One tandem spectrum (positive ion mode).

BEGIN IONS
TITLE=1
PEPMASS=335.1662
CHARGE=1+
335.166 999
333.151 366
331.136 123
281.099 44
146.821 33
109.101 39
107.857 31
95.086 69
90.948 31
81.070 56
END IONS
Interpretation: Probably not a sample metabolite as such: iron adduct ion, FeC18H31O2+. A better scan would help confirm this. Retention time: 7.9 min.

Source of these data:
Organism: Rattus norvegicus
Acquired on: Q Exactive
Sample metadata: treatment: control diet; latitude and longitude as deposited: 42.06 N, 87.67 W; strain: Sprague Dawley; method: C18 reverse phase, positive mode, Q Exactive; material: blood plasma; extract: methanol-water methanol-water (4:1); sleep: ad libitum; time: time point 4
Data set: ONR Primary - Stool and Plasma
